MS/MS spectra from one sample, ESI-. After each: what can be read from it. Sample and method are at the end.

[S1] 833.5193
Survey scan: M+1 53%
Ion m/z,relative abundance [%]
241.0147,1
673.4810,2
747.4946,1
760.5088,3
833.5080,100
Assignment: Tentative composition C43H78O13P-. RT = 3.3 min

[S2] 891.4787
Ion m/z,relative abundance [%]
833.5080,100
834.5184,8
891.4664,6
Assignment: Tentative composition C45H77ClO13P-. Another ion of the same compound would help confirm this. Much of the strong signal is not assigned to this ion. The spectrum may be mixed. RT = 3.3 min

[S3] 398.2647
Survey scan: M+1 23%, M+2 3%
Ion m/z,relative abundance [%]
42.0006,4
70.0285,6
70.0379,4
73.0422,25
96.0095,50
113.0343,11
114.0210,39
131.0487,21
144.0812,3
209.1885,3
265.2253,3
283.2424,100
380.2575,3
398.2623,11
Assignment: Ion formula C20H36N3O5-; adduct and structure open. Likely class: Carboxylic acids and derivatives. RT = 3.3 min.
Fragment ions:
- 398.2623 = C20H36N3O5- (precursor)
- 114.0210 = C4H4NO3-
- 113.0343 = C4H5N2O2-
- 96.0095 = C4H2NO2-
- 73.0422 = C2H5N2O-
- 70.0285 = C3H4NO-

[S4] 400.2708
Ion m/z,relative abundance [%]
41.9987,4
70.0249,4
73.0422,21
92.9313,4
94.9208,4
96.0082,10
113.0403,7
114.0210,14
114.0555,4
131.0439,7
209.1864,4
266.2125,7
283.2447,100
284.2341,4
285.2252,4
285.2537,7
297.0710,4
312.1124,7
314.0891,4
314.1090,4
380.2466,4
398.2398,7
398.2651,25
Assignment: Fragments with one fitting formula: 114.0210 C4H4NO3-, 113.0403 C9H5-, 73.0422 C2H5N2O-. The spectrum may be mixed. RT = 3.3 min

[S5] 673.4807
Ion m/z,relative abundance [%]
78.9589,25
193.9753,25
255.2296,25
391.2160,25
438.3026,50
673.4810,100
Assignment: Ion formula C37H70O8P-; adduct and structure open. A better scan would help confirm this. RT = 3.3 min

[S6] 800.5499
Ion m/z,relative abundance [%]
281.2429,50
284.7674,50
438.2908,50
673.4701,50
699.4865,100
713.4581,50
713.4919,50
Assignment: Tentative composition C43H79NO10P-. A better scan would help confirm this. The spectrum may be mixed. RT = 3.3 min

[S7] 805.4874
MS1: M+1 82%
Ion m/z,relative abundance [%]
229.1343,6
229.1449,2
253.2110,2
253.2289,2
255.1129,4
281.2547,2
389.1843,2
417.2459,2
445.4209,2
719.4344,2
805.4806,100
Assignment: Probably PI 32:2, C41H75O13P, as [M-H]-. RT = 3.3 min.
Fragment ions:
- 805.4806 = C41H74O13P- (precursor)
- 389.1843 = C18H29O9-
- 255.1129 = C13H20O3P-
- 229.1449 = C12H21O4-

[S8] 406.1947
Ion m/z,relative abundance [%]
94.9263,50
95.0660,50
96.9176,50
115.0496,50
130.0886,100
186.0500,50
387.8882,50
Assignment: Tentative composition C20H28N3O6-. A better scan would help confirm this. Much of the strong signal is not assigned to this ion. The spectrum may be mixed. RT = 3.4 min

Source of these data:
Species: Homo sapiens
Mass spectrometer: ABI Sciex 6600 TripleTOF
Material: Cultured cells
Strain: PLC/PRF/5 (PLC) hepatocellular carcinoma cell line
Genotype: wild type
Run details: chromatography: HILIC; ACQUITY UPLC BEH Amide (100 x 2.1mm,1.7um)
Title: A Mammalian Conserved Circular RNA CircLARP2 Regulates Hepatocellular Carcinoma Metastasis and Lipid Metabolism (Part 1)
